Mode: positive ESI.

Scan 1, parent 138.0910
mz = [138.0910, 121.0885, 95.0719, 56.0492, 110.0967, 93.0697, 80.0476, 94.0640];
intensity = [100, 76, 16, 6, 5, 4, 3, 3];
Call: C8H12NO+; most likely C8H11NO as [M+H]+. No structure assigned.
Structure candidates, most likely first: 2,4,6-Trimethylpyridine 1-oxide, Cc1cc(C)[n+]([O-])c(C)c1 as [M+H]+ (25%); 1-hydroxy-2,4,5-trimethylpyridin-1-ium, Cc1cc(C)[n+](O)cc1C as [M]+ (13%); 1-hydroxy-2,3,6-trimethylpyridin-1-ium, Cc1ccc(C)[n+](O)c1C as [M]+ (9%); 1-hydroxy-2,3,4-trimethylpyridin-1-ium, Cc1cc[n+](O)c(C)c1C as [M]+ (7%); 2,3,5-trimethyl-1-oxidopyridin-1-ium, Cc1cc(C)c(C)[n+]([O-])c1 as [M+H]+ (4%); none of these (42%)
Annotated peaks: 56.0492 C3H6N+ (loss of C5H6O); 93.0697 C7H9+ (loss of CH3NO); 110.0967 C7H12N+ (loss of CO); 121.0885 C8H11N+•; 138.0910 C8H12NO+ (precursor)

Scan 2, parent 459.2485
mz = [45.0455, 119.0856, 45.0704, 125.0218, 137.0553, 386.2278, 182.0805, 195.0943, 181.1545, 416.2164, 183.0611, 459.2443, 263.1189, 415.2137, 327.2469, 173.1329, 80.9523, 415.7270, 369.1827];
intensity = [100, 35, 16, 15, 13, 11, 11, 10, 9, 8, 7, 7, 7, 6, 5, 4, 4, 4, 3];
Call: Small ions: 119.0856 C9H11+, 45.0704 C3H9+. Formula: undetermined. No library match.

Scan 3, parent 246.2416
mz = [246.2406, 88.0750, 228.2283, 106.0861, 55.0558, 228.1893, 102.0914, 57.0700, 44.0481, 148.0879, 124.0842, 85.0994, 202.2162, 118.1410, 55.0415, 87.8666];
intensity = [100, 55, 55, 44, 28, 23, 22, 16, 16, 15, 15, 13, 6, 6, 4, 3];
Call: Tentative composition C14H32NO2+. This spectrum alone may not be enough to confirm it.

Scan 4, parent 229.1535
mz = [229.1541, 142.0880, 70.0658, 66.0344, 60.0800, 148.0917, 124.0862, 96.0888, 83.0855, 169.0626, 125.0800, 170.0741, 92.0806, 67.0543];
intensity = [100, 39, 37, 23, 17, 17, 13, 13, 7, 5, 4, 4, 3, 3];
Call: Tentative composition C11H21N2O3+. This spectrum alone may not be enough to confirm it.

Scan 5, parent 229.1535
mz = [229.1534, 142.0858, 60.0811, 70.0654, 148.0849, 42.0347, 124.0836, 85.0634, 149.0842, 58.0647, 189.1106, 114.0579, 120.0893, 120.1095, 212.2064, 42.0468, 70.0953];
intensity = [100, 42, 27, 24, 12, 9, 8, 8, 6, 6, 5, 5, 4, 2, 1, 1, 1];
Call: Tentative composition C11H21N2O3+. This spectrum alone may not be enough to confirm it.
Annotated peaks: 42.0347 C2H4N+ (loss of C9H17NO3); 58.0647 C3H8N+ (loss of C8H13NO3); 60.0811 C3H10N+ (loss of C8H11NO3); 70.0654 C4H8N+ (loss of C7H13NO3); 142.0858 C7H12NO2+ (loss of C4H9NO); 149.0842 C9H11NO+•; 229.1534 C11H21N2O3+ (precursor)

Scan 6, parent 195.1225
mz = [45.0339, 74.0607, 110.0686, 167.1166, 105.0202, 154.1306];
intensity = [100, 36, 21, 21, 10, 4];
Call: Small ions: 74.0607 C3H8NO+, 45.0339 C2H5O+. Candidate ion formulas, none certain: C9H15N4O+ (79% of fragment height). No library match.

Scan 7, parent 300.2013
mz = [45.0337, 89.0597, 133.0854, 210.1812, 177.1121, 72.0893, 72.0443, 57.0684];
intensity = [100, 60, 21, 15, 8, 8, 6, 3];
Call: Likely Hexaethylene glycol, OCCOCCOCCOCCOCCOCCO (C12H26O7, [M+NH4]+).
Structure candidates for C12H26O7 [M+NH4]+, most likely first: Hexaethylene glycol, OCCOCCOCCOCCOCCOCCO (89%); none of these (11%)
Annotated peaks: 45.0337 C2H5O+; 89.0597 C4H9O2+ from *CCOCCO; 133.0854 C6H13O3+ from *CCOCCOCCO

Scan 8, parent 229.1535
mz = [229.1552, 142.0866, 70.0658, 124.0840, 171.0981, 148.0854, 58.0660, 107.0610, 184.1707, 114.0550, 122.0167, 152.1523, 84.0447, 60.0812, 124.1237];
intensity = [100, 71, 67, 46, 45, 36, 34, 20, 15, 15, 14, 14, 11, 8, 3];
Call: Tentative composition C11H21N2O3+. This spectrum alone may not be enough to confirm it.
Annotated peaks: 58.0660 C3H8N+ (loss of C8H13NO3); 60.0812 C3H10N+ (loss of C8H11NO3); 70.0658 C4H8N+ (loss of C7H13NO3); 84.0447 C4H6NO+ (loss of C7H15NO2); 107.0610 C6H7N2+ (loss of C5H14O3); 114.0550 C5H8NO2+ (loss of C6H13NO); 142.0866 C7H12NO2+ (loss of C4H9NO); 229.1552 C11H21N2O3+ (precursor)

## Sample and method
Organism: Homo sapiens
Acquired on: 6545 Q-TOF LC/MS
Data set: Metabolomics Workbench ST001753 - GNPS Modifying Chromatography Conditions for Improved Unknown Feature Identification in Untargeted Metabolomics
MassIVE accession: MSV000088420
